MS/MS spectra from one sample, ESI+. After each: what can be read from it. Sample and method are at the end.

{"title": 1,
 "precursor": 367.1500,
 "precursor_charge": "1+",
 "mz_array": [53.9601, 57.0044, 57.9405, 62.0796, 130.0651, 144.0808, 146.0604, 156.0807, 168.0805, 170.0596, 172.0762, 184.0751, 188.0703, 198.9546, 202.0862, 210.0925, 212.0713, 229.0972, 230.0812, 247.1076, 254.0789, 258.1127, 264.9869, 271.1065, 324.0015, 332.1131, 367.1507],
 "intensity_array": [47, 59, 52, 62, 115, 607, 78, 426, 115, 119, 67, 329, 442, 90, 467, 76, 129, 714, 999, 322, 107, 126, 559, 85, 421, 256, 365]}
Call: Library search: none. Tentative formulas, best first: C17H23N2O7+ (score 0.32, explains 78%). Losses from the precursor: H2O + NH3 to 332.1131. Eluted at 28 s.

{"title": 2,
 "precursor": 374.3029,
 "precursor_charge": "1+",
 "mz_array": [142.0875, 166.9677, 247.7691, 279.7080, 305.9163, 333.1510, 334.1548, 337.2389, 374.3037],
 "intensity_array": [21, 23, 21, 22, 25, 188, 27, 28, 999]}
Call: Ion formula C22H41NNaO2+; adduct and structure open. This ion alone may not settle the call. Eluted at 450 s.

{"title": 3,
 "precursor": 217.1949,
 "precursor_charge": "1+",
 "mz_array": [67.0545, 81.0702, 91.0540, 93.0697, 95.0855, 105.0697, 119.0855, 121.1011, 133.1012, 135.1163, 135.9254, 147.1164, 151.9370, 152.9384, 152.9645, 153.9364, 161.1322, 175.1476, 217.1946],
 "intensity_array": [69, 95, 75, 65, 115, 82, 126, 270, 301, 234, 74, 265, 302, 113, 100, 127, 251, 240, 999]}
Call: Ion formula C16H25+; adduct and structure open. Eluted at 382 s.
Assigned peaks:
  217.1946: precursor
  175.1476: C13H19+ (C3H6 lost)
  161.1322: C12H17+ (C4H8 lost)
  147.1164: C11H15+ (C5H10 lost)
  135.1163: C10H15+ (C6H10 lost)
  133.1012: C10H13+ (C6H12 lost)
  121.1011: C9H13+ (C7H12 lost)
  119.0855: C9H11+ (C7H14 lost)
  105.0697: C8H9+
  95.0855: C7H11+
  93.0697: C7H9+
  91.0540: C7H7+
  81.0702: C6H9+
  67.0545: C5H7+

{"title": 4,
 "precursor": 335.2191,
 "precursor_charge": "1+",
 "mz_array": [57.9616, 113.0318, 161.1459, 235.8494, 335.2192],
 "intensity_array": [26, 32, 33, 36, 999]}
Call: Ion formula probably C18H32NaO4+. Eluted at 338 s.

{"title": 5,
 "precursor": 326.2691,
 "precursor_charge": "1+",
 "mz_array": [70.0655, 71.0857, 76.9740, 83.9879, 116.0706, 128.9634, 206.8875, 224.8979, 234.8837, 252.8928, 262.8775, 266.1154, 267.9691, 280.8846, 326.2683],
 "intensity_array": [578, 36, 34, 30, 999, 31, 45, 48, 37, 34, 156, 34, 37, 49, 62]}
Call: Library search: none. Tentative formulas, best first: C19H36NO3+ (score 0.75, explains 44%). If right, neutral C19H35NO3, [M+H]+. If C19H36NO3+: fragments: 116.0706 C5H10NO2+, 70.0655 C4H8N+. Eluted at 427 s.

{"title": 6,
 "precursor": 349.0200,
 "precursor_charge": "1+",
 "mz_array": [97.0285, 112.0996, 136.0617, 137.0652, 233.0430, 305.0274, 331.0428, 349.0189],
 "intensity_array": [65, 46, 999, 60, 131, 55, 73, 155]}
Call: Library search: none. Formula: undetermined. Eluted at 26 s.

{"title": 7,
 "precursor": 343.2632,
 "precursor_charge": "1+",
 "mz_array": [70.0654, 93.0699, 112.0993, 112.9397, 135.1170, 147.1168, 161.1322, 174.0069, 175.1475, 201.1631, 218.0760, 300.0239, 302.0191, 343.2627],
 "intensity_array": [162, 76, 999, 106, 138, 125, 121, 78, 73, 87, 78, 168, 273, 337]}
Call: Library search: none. Formula: undetermined. Eluted at 280 s.

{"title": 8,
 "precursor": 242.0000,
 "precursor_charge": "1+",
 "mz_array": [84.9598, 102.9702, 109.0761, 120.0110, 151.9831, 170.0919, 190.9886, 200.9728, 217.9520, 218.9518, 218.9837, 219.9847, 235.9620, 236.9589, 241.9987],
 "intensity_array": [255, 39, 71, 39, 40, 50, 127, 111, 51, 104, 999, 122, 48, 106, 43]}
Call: Likely inorganic or metal-containing ion. Eluted at 13 s.

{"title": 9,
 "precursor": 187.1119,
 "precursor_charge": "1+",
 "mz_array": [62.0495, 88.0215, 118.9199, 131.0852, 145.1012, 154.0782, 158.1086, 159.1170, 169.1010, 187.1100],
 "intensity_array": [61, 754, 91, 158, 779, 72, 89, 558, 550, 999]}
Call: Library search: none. Formula: undetermined. Losses from the precursor: H2O to 169.1010, CO to 159.1170, C2H2O to 145.1012. Eluted at 268 s.

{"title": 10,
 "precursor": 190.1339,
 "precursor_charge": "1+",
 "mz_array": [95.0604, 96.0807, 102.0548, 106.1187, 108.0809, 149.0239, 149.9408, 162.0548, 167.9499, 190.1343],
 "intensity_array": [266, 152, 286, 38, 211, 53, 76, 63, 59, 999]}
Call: C11H16N3+; most likely C11H15N3 as [M+H]+. No structure assigned. Eluted at 132 s.
Ranked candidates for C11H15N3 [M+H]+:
  5-[2-(2,5-dimethylpyrrol-1-yl)ethyl]-1H-imidazole, Cc1ccc(C)n1CCc1cnc[nH]1 (0.41)
  something else (0.59)
Assigned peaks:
  190.1343: precursor
  108.0809: C7H10N+ (C4H6N2 lost)
  96.0807: C6H10N+ (C5H6N2 lost)
  95.0604: C5H7N2+ (C6H9N lost)

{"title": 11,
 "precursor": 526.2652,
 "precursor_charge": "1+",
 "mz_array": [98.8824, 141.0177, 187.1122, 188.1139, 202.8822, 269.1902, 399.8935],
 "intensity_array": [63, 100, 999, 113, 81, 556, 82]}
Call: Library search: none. Tentative formulas, best first: C26H40NO10+ (score 0.17, explains 64%). Eluted at 233 s.

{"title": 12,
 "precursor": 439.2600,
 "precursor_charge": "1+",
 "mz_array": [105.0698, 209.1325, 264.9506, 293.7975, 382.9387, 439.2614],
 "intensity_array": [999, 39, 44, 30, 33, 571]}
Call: Ion formula probably C27H31N6+. Eluted at 373 s.
Ranked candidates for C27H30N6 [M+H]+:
  Cc1ccc(CNc2nc(NCc3ccc(C)cc3)nc(NCc3ccc(C)cc3)n2)cc1 (0.11)
  something else (0.89)
Assigned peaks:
  439.2614: precursor
  105.0698: C8H9+

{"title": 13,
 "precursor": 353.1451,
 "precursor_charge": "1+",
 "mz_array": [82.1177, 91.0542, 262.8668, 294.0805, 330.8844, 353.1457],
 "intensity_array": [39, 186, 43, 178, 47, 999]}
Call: Ion formula probably C25H22P+. Eluted at 284 s.

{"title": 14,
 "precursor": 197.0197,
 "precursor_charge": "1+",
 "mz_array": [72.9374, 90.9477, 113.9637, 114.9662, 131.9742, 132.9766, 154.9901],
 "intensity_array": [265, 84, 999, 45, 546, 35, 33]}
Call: Likely inorganic or metal-containing ion. Eluted at 460 s.

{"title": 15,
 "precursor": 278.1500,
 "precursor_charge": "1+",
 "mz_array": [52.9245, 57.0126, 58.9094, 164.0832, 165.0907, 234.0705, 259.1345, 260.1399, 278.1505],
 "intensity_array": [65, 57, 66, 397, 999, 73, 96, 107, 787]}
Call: Ion formula probably C14H20N3O3+. Eluted at 274 s.
Assigned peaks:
  278.1505: precursor
  260.1399: C14H18N3O2+ (H2O lost)
  165.0907: C10H13O2+
  164.0832: C10H12O2+•

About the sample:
Sample origin: Rattus norvegicus
Instrument: Q Exactive
Preparation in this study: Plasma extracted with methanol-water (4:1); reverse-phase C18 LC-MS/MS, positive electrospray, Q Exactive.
Extract: methanol-water (4:1)
Light cycle: circadian disruption
Latitude and longitude as deposited: 40.10 N, 102.50 W
Treatment: control diet
Time: day 60
Method: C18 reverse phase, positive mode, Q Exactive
Strain: Sprague-Dawley
Material: blood plasma
Study: ONR Primary - Rat - plasma
Tags: GNPS, ONR, sleep, metabolomics
